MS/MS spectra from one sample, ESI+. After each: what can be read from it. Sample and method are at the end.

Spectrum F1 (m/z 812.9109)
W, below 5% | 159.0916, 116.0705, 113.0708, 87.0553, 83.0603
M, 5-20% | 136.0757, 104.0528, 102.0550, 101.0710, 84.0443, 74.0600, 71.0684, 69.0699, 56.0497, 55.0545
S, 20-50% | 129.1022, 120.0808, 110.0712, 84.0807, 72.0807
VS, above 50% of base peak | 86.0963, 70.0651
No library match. Formula: undetermined. Fragments with one fitting formula: 120.0808 C8H10N+, 86.0963 C5H12N+, 84.0807 C5H10N+, 72.0807 C4H10N+, 70.0651 C4H8N+. Commonly read as 120.0808 (phenylalanine immonium), 86.0963 (leucine or isoleucine immonium), 84.0807 (lysine or pipecolate immonium), though other structures fit. Observed at 310 s.

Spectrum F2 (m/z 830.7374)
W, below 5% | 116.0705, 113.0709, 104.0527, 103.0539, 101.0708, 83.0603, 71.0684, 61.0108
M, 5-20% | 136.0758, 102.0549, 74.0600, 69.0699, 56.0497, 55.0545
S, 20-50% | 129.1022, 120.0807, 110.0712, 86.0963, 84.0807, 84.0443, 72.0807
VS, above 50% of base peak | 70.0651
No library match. Formula: undetermined. Fragments with one fitting formula: 120.0807 C8H10N+, 86.0963 C5H12N+, 84.0807 C5H10N+, 72.0807 C4H10N+, 70.0651 C4H8N+. Commonly read as 120.0807 (phenylalanine immonium), 86.0963 (leucine or isoleucine immonium), 84.0807 (lysine or pipecolate immonium), though other structures fit. Observed at 311 s.

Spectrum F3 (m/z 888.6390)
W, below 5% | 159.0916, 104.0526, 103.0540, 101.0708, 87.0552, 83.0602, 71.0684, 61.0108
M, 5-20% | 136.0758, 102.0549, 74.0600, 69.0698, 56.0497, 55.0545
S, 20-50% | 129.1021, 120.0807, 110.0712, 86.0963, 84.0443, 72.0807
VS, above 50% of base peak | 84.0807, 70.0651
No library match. Formula: undetermined. Fragments with one fitting formula: 110.0712 C5H8N3+, 86.0963 C5H12N+, 84.0807 C5H10N+, 72.0807 C4H10N+, 70.0651 C4H8N+. Commonly read as 110.0712 (histidine immonium), 86.0963 (leucine or isoleucine immonium), 84.0807 (lysine or pipecolate immonium), though other structures fit. Observed at 308 s.

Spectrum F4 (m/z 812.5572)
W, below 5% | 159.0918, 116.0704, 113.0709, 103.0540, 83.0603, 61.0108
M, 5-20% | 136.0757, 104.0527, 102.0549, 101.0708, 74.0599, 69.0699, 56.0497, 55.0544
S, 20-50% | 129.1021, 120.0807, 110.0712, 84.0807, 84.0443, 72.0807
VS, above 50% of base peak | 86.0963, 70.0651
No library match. Formula: undetermined. Fragments with one fitting formula: 120.0807 C8H10N+, 86.0963 C5H12N+, 84.0807 C5H10N+, 72.0807 C4H10N+, 70.0651 C4H8N+. Commonly read as 120.0807 (phenylalanine immonium), 86.0963 (leucine or isoleucine immonium), 84.0807 (lysine or pipecolate immonium), though other structures fit. Observed at 311 s.

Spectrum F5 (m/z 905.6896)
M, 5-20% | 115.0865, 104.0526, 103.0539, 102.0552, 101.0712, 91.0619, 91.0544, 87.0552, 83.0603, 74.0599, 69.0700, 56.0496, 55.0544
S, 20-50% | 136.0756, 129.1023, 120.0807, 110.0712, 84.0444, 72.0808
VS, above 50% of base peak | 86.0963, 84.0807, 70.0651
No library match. Formula: undetermined. Fragments with one fitting formula: 129.1023 C6H13N2O+, 86.0963 C5H12N+, 84.0807 C5H10N+, 72.0808 C4H10N+, 70.0651 C4H8N+. Commonly read as 86.0963 (leucine or isoleucine immonium), 84.0807 (lysine or pipecolate immonium), 70.0651 (proline immonium), though other structures fit. Observed at 308 s.

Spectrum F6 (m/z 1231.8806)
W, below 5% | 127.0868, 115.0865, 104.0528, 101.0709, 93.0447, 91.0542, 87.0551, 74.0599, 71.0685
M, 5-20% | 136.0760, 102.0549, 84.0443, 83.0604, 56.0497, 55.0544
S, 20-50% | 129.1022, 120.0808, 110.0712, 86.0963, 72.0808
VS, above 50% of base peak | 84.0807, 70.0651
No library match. Formula: undetermined. Fragments with one fitting formula: 129.1022 C6H13N2O+, 110.0712 C5H8N3+, 86.0963 C5H12N+, 84.0807 C5H10N+, 70.0651 C4H8N+. Commonly read as 110.0712 (histidine immonium), 86.0963 (leucine or isoleucine immonium), 84.0807 (lysine or pipecolate immonium), though other structures fit. Observed at 310 s.

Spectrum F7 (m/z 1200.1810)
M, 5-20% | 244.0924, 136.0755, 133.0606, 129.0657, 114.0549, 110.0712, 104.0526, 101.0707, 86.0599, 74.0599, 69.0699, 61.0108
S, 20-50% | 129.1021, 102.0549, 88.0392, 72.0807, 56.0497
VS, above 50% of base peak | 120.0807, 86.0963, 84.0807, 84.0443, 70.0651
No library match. Formula: undetermined. Fragments with one fitting formula: 120.0807 C8H10N+, 86.0963 C5H12N+, 84.0807 C5H10N+, 84.0443 C4H6NO+, 70.0651 C4H8N+. Commonly read as 120.0807 (phenylalanine immonium), 86.0963 (leucine or isoleucine immonium), 84.0807 (lysine or pipecolate immonium), though other structures fit. Observed at 309 s.

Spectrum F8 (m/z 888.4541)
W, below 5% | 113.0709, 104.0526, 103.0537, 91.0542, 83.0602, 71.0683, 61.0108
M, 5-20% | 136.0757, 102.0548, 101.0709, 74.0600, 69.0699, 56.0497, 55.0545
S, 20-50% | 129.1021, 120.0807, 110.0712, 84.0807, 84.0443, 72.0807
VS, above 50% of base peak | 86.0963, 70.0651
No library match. Formula: undetermined. Fragments with one fitting formula: 120.0807 C8H10N+, 86.0963 C5H12N+, 84.0807 C5H10N+, 72.0807 C4H10N+, 70.0651 C4H8N+. Commonly read as 120.0807 (phenylalanine immonium), 86.0963 (leucine or isoleucine immonium), 84.0807 (lysine or pipecolate immonium), though other structures fit. Observed at 312 s.

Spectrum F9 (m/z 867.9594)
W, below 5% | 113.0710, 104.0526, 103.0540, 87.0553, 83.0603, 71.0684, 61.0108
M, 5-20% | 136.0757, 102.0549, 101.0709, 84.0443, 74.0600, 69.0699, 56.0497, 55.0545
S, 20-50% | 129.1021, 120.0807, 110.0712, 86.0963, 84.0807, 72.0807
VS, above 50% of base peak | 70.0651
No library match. Formula: undetermined. Fragments with one fitting formula: 120.0807 C8H10N+, 86.0963 C5H12N+, 84.0807 C5H10N+, 72.0807 C4H10N+, 70.0651 C4H8N+. Commonly read as 120.0807 (phenylalanine immonium), 86.0963 (leucine or isoleucine immonium), 84.0807 (lysine or pipecolate immonium), though other structures fit. Observed at 309 s.

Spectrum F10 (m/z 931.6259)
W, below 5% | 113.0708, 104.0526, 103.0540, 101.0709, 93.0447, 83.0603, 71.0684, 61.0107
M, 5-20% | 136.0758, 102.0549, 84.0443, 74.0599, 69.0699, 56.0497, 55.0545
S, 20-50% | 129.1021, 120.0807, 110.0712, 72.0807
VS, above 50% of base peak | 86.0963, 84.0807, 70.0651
[2M+H]+ of C26H43NO6; best candidate, uncertain: glycocholic acid, CC(CCC(=O)NCC(=O)O)C1CCC2C3C(O)CC4CC(O)CCC4(C)C3CC(O)C12C. Another ion of the same compound would help confirm this. Observed at 310 s.

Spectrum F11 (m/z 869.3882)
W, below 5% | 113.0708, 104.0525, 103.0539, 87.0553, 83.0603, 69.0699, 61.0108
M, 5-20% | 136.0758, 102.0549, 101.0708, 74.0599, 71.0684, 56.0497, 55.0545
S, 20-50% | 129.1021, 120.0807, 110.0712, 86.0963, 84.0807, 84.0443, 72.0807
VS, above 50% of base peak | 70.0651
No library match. Formula: undetermined. Fragments with one fitting formula: 120.0807 C8H10N+, 86.0963 C5H12N+, 84.0807 C5H10N+, 72.0807 C4H10N+, 70.0651 C4H8N+. Commonly read as 120.0807 (phenylalanine immonium), 86.0963 (leucine or isoleucine immonium), 84.0807 (lysine or pipecolate immonium), though other structures fit. Observed at 311 s.

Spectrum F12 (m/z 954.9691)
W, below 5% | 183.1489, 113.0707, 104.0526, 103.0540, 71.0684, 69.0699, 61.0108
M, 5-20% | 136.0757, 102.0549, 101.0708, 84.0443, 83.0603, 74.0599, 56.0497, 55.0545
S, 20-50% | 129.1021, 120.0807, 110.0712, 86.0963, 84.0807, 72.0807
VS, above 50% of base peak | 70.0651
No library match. Formula: undetermined. Fragments with one fitting formula: 110.0712 C5H8N3+, 86.0963 C5H12N+, 84.0807 C5H10N+, 72.0807 C4H10N+, 70.0651 C4H8N+. Commonly read as 110.0712 (histidine immonium), 86.0963 (leucine or isoleucine immonium), 84.0807 (lysine or pipecolate immonium), though other structures fit. Observed at 310 s.

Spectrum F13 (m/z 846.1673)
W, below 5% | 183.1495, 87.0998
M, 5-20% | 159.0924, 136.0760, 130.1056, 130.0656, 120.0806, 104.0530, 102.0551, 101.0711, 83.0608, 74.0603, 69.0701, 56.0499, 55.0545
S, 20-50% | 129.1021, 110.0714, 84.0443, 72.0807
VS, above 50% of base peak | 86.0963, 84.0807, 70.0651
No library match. Formula: undetermined. Fragments with one fitting formula: 86.0963 C5H12N+, 84.0807 C5H10N+, 84.0443 C4H6NO+, 72.0807 C4H10N+, 70.0651 C4H8N+. Commonly read as 86.0963 (leucine or isoleucine immonium), 84.0807 (lysine or pipecolate immonium), 84.0443 (glutamate or glutamine fragment), though other structures fit. Observed at 309 s.

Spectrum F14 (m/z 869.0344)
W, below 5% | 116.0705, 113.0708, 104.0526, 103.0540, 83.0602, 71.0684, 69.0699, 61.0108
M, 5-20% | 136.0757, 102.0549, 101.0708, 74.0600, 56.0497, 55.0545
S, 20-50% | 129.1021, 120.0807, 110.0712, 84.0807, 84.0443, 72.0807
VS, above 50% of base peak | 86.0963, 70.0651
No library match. Formula: undetermined. Fragments with one fitting formula: 120.0807 C8H10N+, 86.0963 C5H12N+, 84.0807 C5H10N+, 72.0807 C4H10N+, 70.0651 C4H8N+. Commonly read as 120.0807 (phenylalanine immonium), 86.0963 (leucine or isoleucine immonium), 84.0807 (lysine or pipecolate immonium), though other structures fit. Observed at 309 s.

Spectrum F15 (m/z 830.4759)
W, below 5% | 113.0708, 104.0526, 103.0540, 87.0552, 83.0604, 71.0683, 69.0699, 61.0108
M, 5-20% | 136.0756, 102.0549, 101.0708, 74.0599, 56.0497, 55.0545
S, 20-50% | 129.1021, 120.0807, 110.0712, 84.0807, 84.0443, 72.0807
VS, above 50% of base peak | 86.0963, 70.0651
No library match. Formula: undetermined. Fragments with one fitting formula: 120.0807 C8H10N+, 86.0963 C5H12N+, 84.0807 C5H10N+, 72.0807 C4H10N+, 70.0651 C4H8N+. Commonly read as 120.0807 (phenylalanine immonium), 86.0963 (leucine or isoleucine immonium), 84.0807 (lysine or pipecolate immonium), though other structures fit. Observed at 311 s.

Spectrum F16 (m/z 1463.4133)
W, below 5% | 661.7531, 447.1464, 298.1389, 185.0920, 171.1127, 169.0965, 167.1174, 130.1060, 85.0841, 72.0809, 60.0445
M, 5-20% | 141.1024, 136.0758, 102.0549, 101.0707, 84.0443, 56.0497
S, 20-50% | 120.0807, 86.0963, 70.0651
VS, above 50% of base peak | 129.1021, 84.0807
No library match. Formula: undetermined. Fragments with one fitting formula: 129.1021 C6H13N2O+, 120.0807 C8H10N+, 86.0963 C5H12N+, 84.0807 C5H10N+, 70.0651 C4H8N+. Commonly read as 120.0807 (phenylalanine immonium), 86.0963 (leucine or isoleucine immonium), 84.0807 (lysine or pipecolate immonium), though other structures fit. Observed at 309 s.

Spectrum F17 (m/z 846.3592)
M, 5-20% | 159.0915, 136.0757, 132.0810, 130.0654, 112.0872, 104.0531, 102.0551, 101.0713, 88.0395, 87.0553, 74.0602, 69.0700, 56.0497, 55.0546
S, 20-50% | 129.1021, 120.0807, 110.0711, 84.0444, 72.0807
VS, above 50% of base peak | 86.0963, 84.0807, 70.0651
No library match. Formula: undetermined. Fragments with one fitting formula: 129.1021 C6H13N2O+, 110.0711 C5H8N3+, 86.0963 C5H12N+, 84.0807 C5H10N+, 70.0651 C4H8N+. Commonly read as 110.0711 (histidine immonium), 86.0963 (leucine or isoleucine immonium), 84.0807 (lysine or pipecolate immonium), though other structures fit. Observed at 307 s.

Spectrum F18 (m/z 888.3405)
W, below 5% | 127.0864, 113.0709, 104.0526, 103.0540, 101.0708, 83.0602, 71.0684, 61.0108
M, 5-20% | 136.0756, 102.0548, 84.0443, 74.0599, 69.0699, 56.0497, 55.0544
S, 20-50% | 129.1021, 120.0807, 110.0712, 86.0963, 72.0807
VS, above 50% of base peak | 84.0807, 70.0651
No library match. Formula: undetermined. Fragments with one fitting formula: 120.0807 C8H10N+, 86.0963 C5H12N+, 84.0807 C5H10N+, 72.0807 C4H10N+, 70.0651 C4H8N+. Commonly read as 120.0807 (phenylalanine immonium), 86.0963 (leucine or isoleucine immonium), 84.0807 (lysine or pipecolate immonium), though other structures fit. Observed at 309 s.

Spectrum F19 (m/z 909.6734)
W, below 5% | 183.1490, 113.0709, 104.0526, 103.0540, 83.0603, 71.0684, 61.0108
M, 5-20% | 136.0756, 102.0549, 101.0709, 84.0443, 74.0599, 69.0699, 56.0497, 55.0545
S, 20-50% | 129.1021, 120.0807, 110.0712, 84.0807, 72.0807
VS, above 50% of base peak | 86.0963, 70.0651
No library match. Formula: undetermined. Fragments with one fitting formula: 120.0807 C8H10N+, 86.0963 C5H12N+, 84.0807 C5H10N+, 72.0807 C4H10N+, 70.0651 C4H8N+. Commonly read as 120.0807 (phenylalanine immonium), 86.0963 (leucine or isoleucine immonium), 84.0807 (lysine or pipecolate immonium), though other structures fit. Observed at 309 s.

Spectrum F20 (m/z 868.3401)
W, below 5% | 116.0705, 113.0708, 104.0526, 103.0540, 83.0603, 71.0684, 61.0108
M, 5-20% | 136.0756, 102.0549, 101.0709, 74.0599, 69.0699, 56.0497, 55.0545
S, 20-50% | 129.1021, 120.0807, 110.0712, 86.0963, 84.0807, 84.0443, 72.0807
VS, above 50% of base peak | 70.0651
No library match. Formula: undetermined. Fragments with one fitting formula: 120.0807 C8H10N+, 86.0963 C5H12N+, 84.0807 C5H10N+, 72.0807 C4H10N+, 70.0651 C4H8N+. Commonly read as 120.0807 (phenylalanine immonium), 86.0963 (leucine or isoleucine immonium), 84.0807 (lysine or pipecolate immonium), though other structures fit. Observed at 310 s.

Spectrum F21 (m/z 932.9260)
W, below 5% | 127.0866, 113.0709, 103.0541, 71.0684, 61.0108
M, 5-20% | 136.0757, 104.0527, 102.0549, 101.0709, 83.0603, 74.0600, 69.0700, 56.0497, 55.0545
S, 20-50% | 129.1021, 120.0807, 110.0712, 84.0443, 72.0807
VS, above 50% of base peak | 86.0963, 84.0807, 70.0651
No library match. Formula: undetermined. Fragments with one fitting formula: 120.0807 C8H10N+, 86.0963 C5H12N+, 84.0807 C5H10N+, 72.0807 C4H10N+, 70.0651 C4H8N+. Commonly read as 120.0807 (phenylalanine immonium), 86.0963 (leucine or isoleucine immonium), 84.0807 (lysine or pipecolate immonium), though other structures fit. Observed at 310 s.

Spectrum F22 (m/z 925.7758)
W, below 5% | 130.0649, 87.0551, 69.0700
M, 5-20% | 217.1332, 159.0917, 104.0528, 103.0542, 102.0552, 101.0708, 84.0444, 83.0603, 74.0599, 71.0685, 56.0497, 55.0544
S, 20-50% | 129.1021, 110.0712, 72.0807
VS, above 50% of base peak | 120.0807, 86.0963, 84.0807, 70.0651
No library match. Formula: undetermined. Fragments with one fitting formula: 120.0807 C8H10N+, 86.0963 C5H12N+, 84.0807 C5H10N+, 72.0807 C4H10N+, 70.0651 C4H8N+. Commonly read as 120.0807 (phenylalanine immonium), 86.0963 (leucine or isoleucine immonium), 84.0807 (lysine or pipecolate immonium), though other structures fit. Observed at 307 s.

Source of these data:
Source: Mus musculus
Instrument: Q Exactive
Genotype: wild type
Material: kidney
Extract: 70% methanol
Study: BAAT knockout mouse metabolome
